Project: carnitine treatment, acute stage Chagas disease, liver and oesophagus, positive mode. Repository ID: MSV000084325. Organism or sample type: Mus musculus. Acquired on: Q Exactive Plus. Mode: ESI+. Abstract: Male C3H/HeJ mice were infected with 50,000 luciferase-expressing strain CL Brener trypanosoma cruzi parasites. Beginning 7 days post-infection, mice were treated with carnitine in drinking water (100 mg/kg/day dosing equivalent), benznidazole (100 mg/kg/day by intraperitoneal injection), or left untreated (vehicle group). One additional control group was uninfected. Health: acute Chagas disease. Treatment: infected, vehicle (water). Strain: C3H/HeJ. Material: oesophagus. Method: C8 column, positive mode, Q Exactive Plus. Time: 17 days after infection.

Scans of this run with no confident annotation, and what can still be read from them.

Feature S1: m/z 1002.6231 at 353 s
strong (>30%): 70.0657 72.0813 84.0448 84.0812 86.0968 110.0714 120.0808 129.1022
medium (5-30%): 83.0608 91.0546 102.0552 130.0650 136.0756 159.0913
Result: Fragments with one fitting formula: 159.0913 C10H11N2+, 130.0650 C9H8N+, 120.0808 C8H10N+, 110.0714 C5H8N3+, 102.0552 C4H8NO2+, 91.0546 C7H7+, 86.0968 C5H12N+, 84.0812 C5H10N+, 84.0448 C4H6NO+, 83.0608 C4H7N2+, 72.0813 C4H10N+, 70.0657 C4H8N+. Commonly read as 120.0808 (phenylalanine immonium), 110.0714 (histidine immonium), 86.0968 (leucine or isoleucine immonium), though other structures fit. Formula: undetermined. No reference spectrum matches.

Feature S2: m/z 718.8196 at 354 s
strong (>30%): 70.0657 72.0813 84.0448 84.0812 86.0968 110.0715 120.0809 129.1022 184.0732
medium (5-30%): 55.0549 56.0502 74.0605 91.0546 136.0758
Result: Fragments with one fitting formula: 120.0809 C8H10N+, 110.0715 C5H8N3+, 91.0546 C7H7+, 86.0968 C5H12N+, 84.0812 C5H10N+, 84.0448 C4H6NO+, 74.0605 C3H8NO+, 72.0813 C4H10N+, 70.0657 C4H8N+, 56.0502 C3H6N+, 55.0549 C4H7+. Commonly read as 120.0809 (phenylalanine immonium), 110.0715 (histidine immonium), 84.0812 (lysine or pipecolate immonium), though other structures fit. Formula: undetermined. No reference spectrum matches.

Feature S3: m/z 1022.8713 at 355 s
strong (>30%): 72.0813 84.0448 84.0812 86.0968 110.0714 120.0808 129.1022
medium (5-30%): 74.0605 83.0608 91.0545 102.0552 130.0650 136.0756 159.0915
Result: Fragments with one fitting formula: 159.0915 C10H11N2+, 130.0650 C9H8N+, 120.0808 C8H10N+, 110.0714 C5H8N3+, 102.0552 C4H8NO2+, 91.0545 C7H7+, 86.0968 C5H12N+, 84.0812 C5H10N+, 84.0448 C4H6NO+, 83.0608 C4H7N2+, 74.0605 C3H8NO+, 72.0813 C4H10N+. Commonly read as 120.0808 (phenylalanine immonium), 110.0714 (histidine immonium), 86.0968 (leucine or isoleucine immonium), though other structures fit. Formula: undetermined. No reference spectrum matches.

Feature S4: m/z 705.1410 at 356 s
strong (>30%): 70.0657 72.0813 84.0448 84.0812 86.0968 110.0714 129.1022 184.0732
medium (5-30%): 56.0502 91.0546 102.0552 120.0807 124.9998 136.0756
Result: Fragments with one fitting formula: 120.0807 C8H10N+, 110.0714 C5H8N3+, 102.0552 C4H8NO2+, 91.0546 C7H7+, 86.0968 C5H12N+, 84.0812 C5H10N+, 84.0448 C4H6NO+, 72.0813 C4H10N+, 70.0657 C4H8N+, 56.0502 C3H6N+. Commonly read as 120.0807 (phenylalanine immonium), 110.0714 (histidine immonium), 84.0812 (lysine or pipecolate immonium), though other structures fit. Formula: undetermined. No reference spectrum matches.

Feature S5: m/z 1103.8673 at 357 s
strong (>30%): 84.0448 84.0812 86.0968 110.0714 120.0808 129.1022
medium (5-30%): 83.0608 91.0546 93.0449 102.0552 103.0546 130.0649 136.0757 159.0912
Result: Fragments with one fitting formula: 159.0912 C10H11N2+, 130.0649 C9H8N+, 120.0808 C8H10N+, 110.0714 C5H8N3+, 103.0546 C8H7+, 102.0552 C4H8NO2+, 93.0449 C5H5N2+, 91.0546 C7H7+, 86.0968 C5H12N+, 84.0812 C5H10N+, 84.0448 C4H6NO+, 83.0608 C4H7N2+. Commonly read as 120.0808 (phenylalanine immonium), 110.0714 (histidine immonium), 86.0968 (leucine or isoleucine immonium), though other structures fit. Formula: undetermined. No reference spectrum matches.

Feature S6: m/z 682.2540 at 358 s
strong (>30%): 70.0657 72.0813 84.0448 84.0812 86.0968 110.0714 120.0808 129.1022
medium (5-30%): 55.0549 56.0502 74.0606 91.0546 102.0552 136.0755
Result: Fragments with one fitting formula: 120.0808 C8H10N+, 110.0714 C5H8N3+, 102.0552 C4H8NO2+, 91.0546 C7H7+, 86.0968 C5H12N+, 84.0812 C5H10N+, 84.0448 C4H6NO+, 74.0606 C3H8NO+, 72.0813 C4H10N+, 70.0657 C4H8N+, 56.0502 C3H6N+, 55.0549 C4H7+. Commonly read as 120.0808 (phenylalanine immonium), 110.0714 (histidine immonium), 86.0968 (leucine or isoleucine immonium), though other structures fit. Formula: undetermined. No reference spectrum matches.

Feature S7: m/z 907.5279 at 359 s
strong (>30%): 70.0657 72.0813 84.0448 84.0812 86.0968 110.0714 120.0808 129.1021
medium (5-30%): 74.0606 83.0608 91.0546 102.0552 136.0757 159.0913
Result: Fragments with one fitting formula: 159.0913 C10H11N2+, 120.0808 C8H10N+, 110.0714 C5H8N3+, 102.0552 C4H8NO2+, 91.0546 C7H7+, 86.0968 C5H12N+, 84.0812 C5H10N+, 84.0448 C4H6NO+, 83.0608 C4H7N2+, 74.0606 C3H8NO+, 72.0813 C4H10N+, 70.0657 C4H8N+. Commonly read as 120.0808 (phenylalanine immonium), 110.0714 (histidine immonium), 86.0968 (leucine or isoleucine immonium), though other structures fit. Formula: undetermined. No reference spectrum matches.

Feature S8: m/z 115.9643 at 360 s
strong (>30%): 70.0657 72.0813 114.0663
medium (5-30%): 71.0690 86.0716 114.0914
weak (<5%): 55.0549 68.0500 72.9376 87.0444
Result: Formula: undetermined. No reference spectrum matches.

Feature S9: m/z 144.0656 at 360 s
strong (>30%): 62.9297 98.0603 99.0443 [C5H7O2+ (loss of CH3NO)] 121.9662
medium (5-30%): 70.0657 71.0497 [C4H7O+ (loss of C2H3NO2)] 81.0339 [C5H5O+ (loss of CH5NO2)] 84.0449 98.0967 100.0759 103.9557 122.0192 127.0389 [C6H7O3+ (loss of NH3)] 144.0652 [precursor]
Result: The ion is C6H10NO3+. Estimated probability 0.99.

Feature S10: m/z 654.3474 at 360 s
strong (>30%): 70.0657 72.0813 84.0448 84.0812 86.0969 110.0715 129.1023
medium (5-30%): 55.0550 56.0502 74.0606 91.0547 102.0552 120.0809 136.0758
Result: Fragments with one fitting formula: 120.0809 C8H10N+, 110.0715 C5H8N3+, 102.0552 C4H8NO2+, 91.0547 C7H7+, 86.0969 C5H12N+, 84.0812 C5H10N+, 84.0448 C4H6NO+, 74.0606 C3H8NO+, 72.0813 C4H10N+, 70.0657 C4H8N+, 56.0502 C3H6N+, 55.0550 C4H7+. Commonly read as 120.0809 (phenylalanine immonium), 110.0715 (histidine immonium), 86.0969 (leucine or isoleucine immonium), though other structures fit. Formula: undetermined. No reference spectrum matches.

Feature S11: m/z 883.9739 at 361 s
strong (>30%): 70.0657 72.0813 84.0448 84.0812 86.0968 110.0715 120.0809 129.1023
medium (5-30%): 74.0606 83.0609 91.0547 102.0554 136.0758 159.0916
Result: Fragments with one fitting formula: 159.0916 C10H11N2+, 136.0758 C8H10NO+, 120.0809 C8H10N+, 110.0715 C5H8N3+, 102.0554 C4H8NO2+, 91.0547 C7H7+, 86.0968 C5H12N+, 84.0812 C5H10N+, 84.0448 C4H6NO+, 83.0609 C4H7N2+, 74.0606 C3H8NO+, 72.0813 C4H10N+, 70.0657 C4H8N+. Commonly read as 136.0758 (tyrosine immonium), 120.0809 (phenylalanine immonium), 110.0715 (histidine immonium), though other structures fit. Formula: undetermined. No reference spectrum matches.

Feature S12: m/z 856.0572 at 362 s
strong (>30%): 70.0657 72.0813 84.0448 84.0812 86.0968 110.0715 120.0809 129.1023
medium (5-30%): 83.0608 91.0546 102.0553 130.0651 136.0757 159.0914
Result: Fragments with one fitting formula: 159.0914 C10H11N2+, 130.0651 C9H8N+, 120.0809 C8H10N+, 110.0715 C5H8N3+, 102.0553 C4H8NO2+, 91.0546 C7H7+, 86.0968 C5H12N+, 84.0812 C5H10N+, 84.0448 C4H6NO+, 83.0608 C4H7N2+, 72.0813 C4H10N+, 70.0657 C4H8N+. Commonly read as 120.0809 (phenylalanine immonium), 110.0715 (histidine immonium), 86.0968 (leucine or isoleucine immonium), though other structures fit. Formula: undetermined. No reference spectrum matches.

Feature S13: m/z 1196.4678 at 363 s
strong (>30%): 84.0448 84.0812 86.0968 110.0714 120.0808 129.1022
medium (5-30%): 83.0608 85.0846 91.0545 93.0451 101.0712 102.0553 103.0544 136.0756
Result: Fragments with one fitting formula: 120.0808 C8H10N+, 110.0714 C5H8N3+, 103.0544 C8H7+, 102.0553 C4H8NO2+, 101.0712 C4H9N2O+, 93.0451 C5H5N2+, 91.0545 C7H7+, 86.0968 C5H12N+, 84.0812 C5H10N+, 84.0448 C4H6NO+, 83.0608 C4H7N2+. Commonly read as 120.0808 (phenylalanine immonium), 110.0714 (histidine immonium), 86.0968 (leucine or isoleucine immonium), though other structures fit. Formula: undetermined. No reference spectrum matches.

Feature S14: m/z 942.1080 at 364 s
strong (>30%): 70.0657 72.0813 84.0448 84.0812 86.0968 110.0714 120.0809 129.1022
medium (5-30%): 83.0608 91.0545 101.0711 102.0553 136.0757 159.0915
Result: Fragments with one fitting formula: 159.0915 C10H11N2+, 120.0809 C8H10N+, 110.0714 C5H8N3+, 102.0553 C4H8NO2+, 101.0711 C4H9N2O+, 91.0545 C7H7+, 86.0968 C5H12N+, 84.0812 C5H10N+, 84.0448 C4H6NO+, 83.0608 C4H7N2+, 72.0813 C4H10N+, 70.0657 C4H8N+. Commonly read as 120.0809 (phenylalanine immonium), 110.0714 (histidine immonium), 86.0968 (leucine or isoleucine immonium), though other structures fit. Formula: undetermined. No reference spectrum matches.

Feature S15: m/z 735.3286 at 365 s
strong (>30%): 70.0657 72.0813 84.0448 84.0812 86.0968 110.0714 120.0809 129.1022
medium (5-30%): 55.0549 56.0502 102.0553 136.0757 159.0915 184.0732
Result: Fragments with one fitting formula: 159.0915 C10H11N2+, 120.0809 C8H10N+, 110.0714 C5H8N3+, 102.0553 C4H8NO2+, 86.0968 C5H12N+, 84.0812 C5H10N+, 84.0448 C4H6NO+, 72.0813 C4H10N+, 70.0657 C4H8N+, 56.0502 C3H6N+, 55.0549 C4H7+. Commonly read as 120.0809 (phenylalanine immonium), 110.0714 (histidine immonium), 84.0812 (lysine or pipecolate immonium), though other structures fit. Formula candidates: C31H51N4O16+, score 0.14. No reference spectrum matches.

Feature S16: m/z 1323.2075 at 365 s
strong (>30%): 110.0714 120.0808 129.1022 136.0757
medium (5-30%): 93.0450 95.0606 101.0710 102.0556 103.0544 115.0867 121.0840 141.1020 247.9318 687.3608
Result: Fragments with one fitting formula: 120.0808 C8H10N+, 115.0867 C5H11N2O+, 110.0714 C5H8N3+, 103.0544 C8H7+, 102.0556 C4H8NO2+, 101.0710 C4H9N2O+, 95.0606 C5H7N2+, 93.0450 C5H5N2+. Commonly read as 120.0808 (phenylalanine immonium), 110.0714 (histidine immonium), though other structures fit. Formula: undetermined. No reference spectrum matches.

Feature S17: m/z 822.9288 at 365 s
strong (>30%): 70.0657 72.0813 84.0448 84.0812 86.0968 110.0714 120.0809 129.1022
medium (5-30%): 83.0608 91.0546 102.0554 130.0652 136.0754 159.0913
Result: Fragments with one fitting formula: 159.0913 C10H11N2+, 130.0652 C9H8N+, 120.0809 C8H10N+, 110.0714 C5H8N3+, 102.0554 C4H8NO2+, 91.0546 C7H7+, 86.0968 C5H12N+, 84.0812 C5H10N+, 84.0448 C4H6NO+, 83.0608 C4H7N2+, 72.0813 C4H10N+, 70.0657 C4H8N+. Commonly read as 120.0809 (phenylalanine immonium), 110.0714 (histidine immonium), 86.0968 (leucine or isoleucine immonium), though other structures fit. Formula: undetermined. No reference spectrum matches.

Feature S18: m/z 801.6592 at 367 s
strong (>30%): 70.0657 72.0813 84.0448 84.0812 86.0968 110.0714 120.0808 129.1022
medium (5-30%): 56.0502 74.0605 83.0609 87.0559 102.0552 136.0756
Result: Fragments with one fitting formula: 120.0808 C8H10N+, 110.0714 C5H8N3+, 102.0552 C4H8NO2+, 87.0559 C3H7N2O+, 86.0968 C5H12N+, 84.0812 C5H10N+, 84.0448 C4H6NO+, 83.0609 C4H7N2+, 74.0605 C3H8NO+, 72.0813 C4H10N+, 70.0657 C4H8N+, 56.0502 C3H6N+. Commonly read as 120.0808 (phenylalanine immonium), 110.0714 (histidine immonium), 86.0968 (leucine or isoleucine immonium), though other structures fit. Formula: undetermined. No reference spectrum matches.

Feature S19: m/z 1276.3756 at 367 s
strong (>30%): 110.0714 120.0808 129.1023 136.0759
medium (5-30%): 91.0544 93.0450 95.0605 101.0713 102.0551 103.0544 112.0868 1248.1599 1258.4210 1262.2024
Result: Fragments with one fitting formula: 136.0759 C8H10NO+, 120.0808 C8H10N+, 112.0868 C5H10N3+, 110.0714 C5H8N3+, 103.0544 C8H7+, 102.0551 C4H8NO2+, 101.0713 C4H9N2O+, 95.0605 C5H7N2+, 93.0450 C5H5N2+, 91.0544 C7H7+. Commonly read as 136.0759 (tyrosine immonium), 120.0808 (phenylalanine immonium), 110.0714 (histidine immonium), though other structures fit. Formula: undetermined. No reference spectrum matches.

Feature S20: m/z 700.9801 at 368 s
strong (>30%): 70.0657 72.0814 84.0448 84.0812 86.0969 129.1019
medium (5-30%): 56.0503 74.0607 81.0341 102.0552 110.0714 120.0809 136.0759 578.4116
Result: Fragments with one fitting formula: 136.0759 C8H10NO+, 120.0809 C8H10N+, 110.0714 C5H8N3+, 102.0552 C4H8NO2+, 86.0969 C5H12N+, 84.0812 C5H10N+, 84.0448 C4H6NO+, 81.0341 C5H5O+, 74.0607 C3H8NO+, 72.0814 C4H10N+, 70.0657 C4H8N+, 56.0503 C3H6N+. Commonly read as 120.0809 (phenylalanine immonium), 110.0714 (histidine immonium), 86.0969 (leucine or isoleucine immonium), though other structures fit. Formula: undetermined. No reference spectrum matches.

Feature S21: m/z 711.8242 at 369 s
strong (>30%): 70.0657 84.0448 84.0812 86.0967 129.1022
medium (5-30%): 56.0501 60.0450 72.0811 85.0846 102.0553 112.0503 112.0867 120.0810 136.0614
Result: Fragments with one fitting formula: 120.0810 C8H10N+, 112.0867 C5H10N3+, 112.0503 C4H6N3O+, 102.0553 C4H8NO2+, 86.0967 C5H12N+, 84.0812 C5H10N+, 84.0448 C4H6NO+, 72.0811 C4H10N+, 70.0657 C4H8N+, 60.0450 C2H6NO+, 56.0501 C3H6N+. Commonly read as 86.0967 (leucine or isoleucine immonium), 84.0812 (lysine or pipecolate immonium), 84.0448 (glutamate or glutamine fragment), though other structures fit. Formula: undetermined. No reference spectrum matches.

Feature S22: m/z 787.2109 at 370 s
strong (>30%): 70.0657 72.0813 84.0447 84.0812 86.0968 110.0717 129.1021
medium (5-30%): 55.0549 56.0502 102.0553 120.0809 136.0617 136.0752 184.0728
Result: Fragments with one fitting formula: 120.0809 C8H10N+, 102.0553 C4H8NO2+, 86.0968 C5H12N+, 84.0812 C5H10N+, 84.0447 C4H6NO+, 72.0813 C4H10N+, 70.0657 C4H8N+, 56.0502 C3H6N+, 55.0549 C4H7+. Commonly read as 120.0809 (phenylalanine immonium), 84.0812 (lysine or pipecolate immonium), 84.0447 (glutamate or glutamine fragment), though other structures fit. Formula: undetermined. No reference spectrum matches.

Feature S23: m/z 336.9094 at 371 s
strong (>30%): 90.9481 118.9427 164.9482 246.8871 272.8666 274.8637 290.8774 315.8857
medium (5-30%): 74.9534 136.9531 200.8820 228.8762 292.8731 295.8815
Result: Reads as inorganic or metal-containing ion. Estimated probability 0.80.

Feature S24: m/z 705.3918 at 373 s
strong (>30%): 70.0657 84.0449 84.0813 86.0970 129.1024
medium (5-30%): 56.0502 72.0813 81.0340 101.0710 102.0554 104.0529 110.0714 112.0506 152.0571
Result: Fragments with one fitting formula: 129.1024 C6H13N2O+, 112.0506 C4H6N3O+, 110.0714 C5H8N3+, 102.0554 C4H8NO2+, 101.0710 C4H9N2O+, 86.0970 C5H12N+, 84.0813 C5H10N+, 84.0449 C4H6NO+, 81.0340 C5H5O+, 72.0813 C4H10N+, 70.0657 C4H8N+, 56.0502 C3H6N+. Commonly read as 110.0714 (histidine immonium), 84.0813 (lysine or pipecolate immonium), 84.0449 (glutamate or glutamine fragment), though other structures fit. Formula: undetermined. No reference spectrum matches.

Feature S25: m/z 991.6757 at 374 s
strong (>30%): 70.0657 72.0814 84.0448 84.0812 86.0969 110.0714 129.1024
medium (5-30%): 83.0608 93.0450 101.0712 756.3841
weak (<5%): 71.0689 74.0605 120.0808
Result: Fragments with one fitting formula: 129.1024 C6H13N2O+, 110.0714 C5H8N3+, 101.0712 C4H9N2O+, 93.0450 C5H5N2+, 86.0969 C5H12N+, 84.0812 C5H10N+, 84.0448 C4H6NO+, 83.0608 C4H7N2+, 72.0814 C4H10N+, 70.0657 C4H8N+. Commonly read as 110.0714 (histidine immonium), 86.0969 (leucine or isoleucine immonium), 84.0812 (lysine or pipecolate immonium), though other structures fit. Formula: undetermined. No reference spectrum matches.

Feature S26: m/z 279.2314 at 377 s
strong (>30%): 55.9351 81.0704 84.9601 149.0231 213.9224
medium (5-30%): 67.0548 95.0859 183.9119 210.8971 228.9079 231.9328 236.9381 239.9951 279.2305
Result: Tentative composition C18H31O2+. Much of the strong signal is not assigned to this ion.

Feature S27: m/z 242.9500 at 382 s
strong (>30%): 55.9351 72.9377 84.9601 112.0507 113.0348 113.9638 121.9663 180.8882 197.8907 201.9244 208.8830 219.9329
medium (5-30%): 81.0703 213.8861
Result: Formula: undetermined. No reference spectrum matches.

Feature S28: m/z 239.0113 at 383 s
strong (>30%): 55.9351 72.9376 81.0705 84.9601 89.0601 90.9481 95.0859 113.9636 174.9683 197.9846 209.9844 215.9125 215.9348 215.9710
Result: Reads as inorganic or metal-containing ion. Estimated probability 0.80.

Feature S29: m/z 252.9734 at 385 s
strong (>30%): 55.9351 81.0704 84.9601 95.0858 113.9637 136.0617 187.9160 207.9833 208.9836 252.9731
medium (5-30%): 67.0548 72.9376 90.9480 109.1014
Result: Neutral losses: CO2 to 208.9836. Formula: undetermined. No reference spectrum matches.
